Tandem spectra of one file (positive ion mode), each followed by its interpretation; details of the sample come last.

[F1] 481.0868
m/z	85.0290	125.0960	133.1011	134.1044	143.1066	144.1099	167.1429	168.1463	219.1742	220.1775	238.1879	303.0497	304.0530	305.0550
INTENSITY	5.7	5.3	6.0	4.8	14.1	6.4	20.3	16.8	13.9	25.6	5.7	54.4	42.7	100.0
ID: Losses from the precursor: C6H8O6 to 305.0550. Low-mass fragments fit 133.1011 C10H13+, 85.0290 C4H5O2+. Retention time: 4.6 min.

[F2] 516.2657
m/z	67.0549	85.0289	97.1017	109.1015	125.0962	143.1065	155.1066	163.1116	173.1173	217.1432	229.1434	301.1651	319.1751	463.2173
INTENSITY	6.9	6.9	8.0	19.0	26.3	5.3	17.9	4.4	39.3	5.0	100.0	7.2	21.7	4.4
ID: Ion C21H42NO13+, likely [M+NH4]+ of C21H38O13; structure open. A better scan would help confirm this. Confidence 0.72. Retention time: 4.3 min.
Assigned peaks: 463.2173: C21H35O11+ (loss of 2 H2O + NH3) | 319.1751: C15H27O7+ | 229.1434: C12H21O4+ | 217.1432: C11H21O4+ | 173.1173: C9H17O3+ | 163.1116: C11H15O+ | 155.1066: C9H15O2+ | 143.1065: C8H15O2+ | 125.0962: C8H13O+ | 109.1015: C8H13+ | 97.1017: C7H13+ | 85.0289: C4H5O2+ | 67.0549: C5H7+

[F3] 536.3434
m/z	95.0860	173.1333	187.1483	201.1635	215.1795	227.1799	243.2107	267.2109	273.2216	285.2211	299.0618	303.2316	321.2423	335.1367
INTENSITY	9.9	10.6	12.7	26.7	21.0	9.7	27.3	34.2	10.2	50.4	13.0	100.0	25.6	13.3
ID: Ion C26H50NO10+, likely [M+NH4]+ of C26H46O10; structure open. Confidence 0.97. Retention time: 4.3 min.
Assigned peaks: 285.2211: C20H29O+ | 273.2216: C19H29O+ | 267.2109: C20H27+ | 243.2107: C18H27+ | 227.1799: C17H23+ | 215.1795: C16H23+ | 201.1635: C15H21+ | 187.1483: C14H19+ | 173.1333: C13H17+ | 95.0860: C7H11+

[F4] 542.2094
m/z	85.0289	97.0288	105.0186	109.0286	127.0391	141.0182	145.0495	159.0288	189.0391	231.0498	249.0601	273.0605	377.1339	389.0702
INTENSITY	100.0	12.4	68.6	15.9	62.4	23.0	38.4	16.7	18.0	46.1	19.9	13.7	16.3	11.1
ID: Ion C21H36NO15+, likely [M+NH4]+ of C21H32O15; structure open. Confidence 0.90. Retention time: 4.4 min.
Assigned peaks: 377.1339: C15H23NO10+• | 273.0605: C11H13O8+ | 249.0601: C9H13O8+ | 231.0498: C9H11O7+ | 189.0391: C7H9O6+ | 159.0288: C6H7O5+ | 145.0495: C6H9O4+ | 141.0182: C6H5O4+ | 127.0391: C6H7O3+ | 109.0286: C6H5O2+ | 105.0186: C3H5O4+ | 97.0288: C5H5O2+ | 85.0289: C4H5O2+

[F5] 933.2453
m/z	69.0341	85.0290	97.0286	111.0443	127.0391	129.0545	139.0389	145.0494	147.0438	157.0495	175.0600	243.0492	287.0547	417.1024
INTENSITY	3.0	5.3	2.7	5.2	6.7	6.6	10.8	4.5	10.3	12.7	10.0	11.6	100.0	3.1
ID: Composition C46H45O21+; not identified further. A better scan would help confirm this. Confidence 0.92. Retention time: 5.0 min.
Assigned peaks: 287.0547: C15H11O6+ | 243.0492: C10H11O7+ | 175.0600: C7H11O5+ | 157.0495: C7H9O4+ | 147.0438: C9H7O2+ | 145.0494: C6H9O4+ | 139.0389: C7H7O3+ | 129.0545: C6H9O3+ | 127.0391: C6H7O3+ | 111.0443: C6H7O2+ | 85.0290: C4H5O2+

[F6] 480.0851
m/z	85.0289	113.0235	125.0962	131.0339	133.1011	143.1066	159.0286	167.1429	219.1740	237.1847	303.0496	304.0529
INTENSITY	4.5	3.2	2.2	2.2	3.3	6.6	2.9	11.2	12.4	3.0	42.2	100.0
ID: Tentative composition C21H19O13+. What was isolated is the M+1 isotope of that ion. Retention time: 4.6 min.

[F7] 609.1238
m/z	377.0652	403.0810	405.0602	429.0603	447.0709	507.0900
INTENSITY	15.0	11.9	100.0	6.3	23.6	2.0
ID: Tentative composition C30H25O14+. Confidence 0.57. Retention time: 4.6 min.
Assigned peaks: 447.0709: C24H15O9+ | 429.0603: C24H13O8+ | 405.0602: C22H13O8+ | 403.0810: C23H15O7+ | 377.0652: C21H13O7+

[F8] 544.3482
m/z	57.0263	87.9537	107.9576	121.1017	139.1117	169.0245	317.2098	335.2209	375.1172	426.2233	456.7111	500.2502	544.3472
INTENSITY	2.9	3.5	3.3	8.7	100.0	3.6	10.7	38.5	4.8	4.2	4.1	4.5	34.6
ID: Tentative composition C28H50NO9+. A better scan would help confirm this. Confidence 0.89. Retention time: 4.9 min.
Assigned peaks: 544.3472: C28H50NO9+ (precursor) | 335.2209: C20H31O4+ | 139.1117: C9H15O+ | 121.1017: C9H13+

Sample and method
Species: Symphyotrichum dumosum
MS platform: Orbitrap Fusion
Study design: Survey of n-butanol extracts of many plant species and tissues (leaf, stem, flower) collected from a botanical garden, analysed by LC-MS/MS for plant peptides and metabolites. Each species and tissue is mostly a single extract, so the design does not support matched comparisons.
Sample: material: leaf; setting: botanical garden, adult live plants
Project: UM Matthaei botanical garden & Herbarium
